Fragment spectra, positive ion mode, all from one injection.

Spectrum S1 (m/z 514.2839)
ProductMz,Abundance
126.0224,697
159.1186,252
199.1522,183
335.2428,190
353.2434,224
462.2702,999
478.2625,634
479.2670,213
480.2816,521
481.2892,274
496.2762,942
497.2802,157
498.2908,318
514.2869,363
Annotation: Tentative composition C26H44NO7S+. (p = 0.51). tR 314 s.
Assigned peaks: m/z 514.2869 C26H44NO7S+ (precursor); m/z 496.2762 C26H42NO6S+ loss of H2O; m/z 478.2625 C26H40NO5S+ loss of 2 H2O; m/z 335.2428 C17H35O6+; m/z 199.1522 C12H23S+; m/z 126.0224 C2H8NO3S+

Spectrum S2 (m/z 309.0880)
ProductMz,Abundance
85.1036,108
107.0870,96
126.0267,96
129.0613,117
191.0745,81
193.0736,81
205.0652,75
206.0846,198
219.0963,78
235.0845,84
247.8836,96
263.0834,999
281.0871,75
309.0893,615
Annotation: C17H13N2O4+; most likely C17H12N2O4 as [M+H]+. No structure assigned. (p = 0.90). tR 307 s.
Ranked candidates for C17H12N2O4 [M+H]+: Flazin, O=C(O)c1cc2c([nH]c3ccccc32)c(-c2ccc(CO)o2)n1 0.47; Chaetominedione, O=c1[nH]c(O)c2cc3ccccc3nc2c1-c1ccc(CO)o1 0.06; something else 0.47
Assigned peaks: m/z 309.0893 C17H13N2O4+ (precursor); m/z 263.0834 C16H11N2O2+ loss of CH2O2; m/z 206.0846 C14H10N2+•; m/z 205.0652 C15H9O+

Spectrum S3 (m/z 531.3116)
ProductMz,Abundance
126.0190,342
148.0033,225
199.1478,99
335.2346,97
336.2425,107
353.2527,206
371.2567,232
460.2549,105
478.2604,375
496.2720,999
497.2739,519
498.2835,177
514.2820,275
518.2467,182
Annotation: C26H47N2O7S+; most likely C26H43NO7S as [M+NH4]+. No structure assigned. Class: Steroids and steroid derivatives. (p = 0.83). tR 317 s.
Ranked candidates for C26H43NO7S [M+NH4]+: 7-oxo-taurodeoxycholate, CC(CCC(=O)NCCS(=O)(=O)O)C1CCC2C3C(=O)CC4CC(O)CCC4(C)C3CC(O)C12C 0.30; something else 0.70
Assigned peaks: m/z 514.2820 C26H44NO7S+ loss of NH3; m/z 496.2720 C26H42NO6S+ loss of H2O + NH3; m/z 478.2604 C26H40NO5S+ loss of 2 H2O + NH3; m/z 460.2549 C26H38NO4S+ loss of H9NO3; m/z 336.2425 C19H32N2O3+•; m/z 335.2346 C19H31N2O3+; m/z 199.1478 C15H19+; m/z 126.0190 C5H4NO3+

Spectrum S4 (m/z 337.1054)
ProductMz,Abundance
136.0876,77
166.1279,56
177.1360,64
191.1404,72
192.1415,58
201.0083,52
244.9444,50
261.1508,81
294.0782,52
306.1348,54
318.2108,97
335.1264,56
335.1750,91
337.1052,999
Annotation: Tentative composition C18H18NaO5+. This scan alone may not settle the call. tR 316 s.

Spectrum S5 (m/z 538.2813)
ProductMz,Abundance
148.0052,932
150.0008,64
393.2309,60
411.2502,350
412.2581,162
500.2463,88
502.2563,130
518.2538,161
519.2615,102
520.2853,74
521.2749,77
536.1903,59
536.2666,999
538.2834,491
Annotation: Ion formula C26H45NNaO7S+; adduct and structure open. tR 309 s.

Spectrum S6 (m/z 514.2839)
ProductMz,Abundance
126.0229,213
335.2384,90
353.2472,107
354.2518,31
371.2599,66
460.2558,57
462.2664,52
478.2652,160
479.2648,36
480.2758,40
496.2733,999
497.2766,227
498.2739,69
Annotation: C26H44NO7S+; most likely C26H43NO7S as [M+H]+. No structure assigned. Class: Steroids and steroid derivatives. (p = 0.86). tR 318 s.
Ranked candidates for C26H43NO7S [M+H]+: CC(CCC(=O)NCCS(=O)(=O)O)C1CCC2C3C(=O)C(O)C4CC(O)CCC4(C)C3CCC12C (in silico) 0.11; 7-oxo-taurodeoxycholate, CC(CCC(=O)NCCS(=O)(=O)O)C1CCC2C3C(=O)CC4CC(O)CCC4(C)C3CC(O)C12C 0.09; something else 0.80
Assigned peaks: m/z 496.2733 C26H42NO6S+ loss of H2O; m/z 478.2652 C26H40NO5S+ loss of 2 H2O; m/z 371.2599 C24H35O3+; m/z 353.2472 C24H33O2+; m/z 335.2384 C24H31O+; m/z 126.0229 C2H8NO3S+

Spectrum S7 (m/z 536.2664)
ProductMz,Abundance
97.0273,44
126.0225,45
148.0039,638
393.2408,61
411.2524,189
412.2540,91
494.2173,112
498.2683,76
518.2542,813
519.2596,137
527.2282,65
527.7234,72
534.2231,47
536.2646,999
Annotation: Tentatively CC(CCC(=O)NCCS(=O)(=O)O)C1CCC2C3C(O)CC4CC(O)CCC4(C)C3CC(=O)C12C or a related isomer (C26H43NO7S, [M+Na]+). Class: Steroids and steroid derivatives. (p = 0.58). tR 317 s.
Assigned peaks: m/z 536.2646 C26H43NNaO7S+ (precursor); m/z 518.2542 C26H41NNaO6S+ loss of H2O; m/z 494.2173 C23H37NNaO7S+ loss of C3H6; m/z 411.2524 C24H36NaO4+; m/z 126.0225 C2H8NO3S+

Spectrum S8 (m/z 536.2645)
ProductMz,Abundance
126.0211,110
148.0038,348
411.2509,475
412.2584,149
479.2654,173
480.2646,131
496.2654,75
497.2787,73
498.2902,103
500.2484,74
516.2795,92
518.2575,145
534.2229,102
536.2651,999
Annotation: C26H43NNaO7S+; most likely C26H43NO7S as [M+Na]+. No structure assigned. This scan alone may not settle the call. (p = 0.71). tR 310 s.
Assigned peaks: m/z 536.2651 C26H43NNaO7S+ (precursor); m/z 518.2575 C26H41NNaO6S+ loss of H2O; m/z 412.2584 C24H37NaO4+•; m/z 411.2509 C24H36NaO4+

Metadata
Sample origin: Mus musculus
Mass spectrometer: Bruker impact HD (Q-TOF)
Preparation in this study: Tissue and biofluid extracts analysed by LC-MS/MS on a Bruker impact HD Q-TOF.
Study design: Metabolomics of maternal and fetal tissues and biofluids in a mouse maternal immune stimulation (MIA) model at embryonic day 17.5. Dams were injected with saline or poly(I:C), and many organs were sampled to study the fetomaternal metabolome and the microbiome's role.
Material: maternal liver
Time: embryonic day 17.5
Treatment: saline (vehicle control)
Study: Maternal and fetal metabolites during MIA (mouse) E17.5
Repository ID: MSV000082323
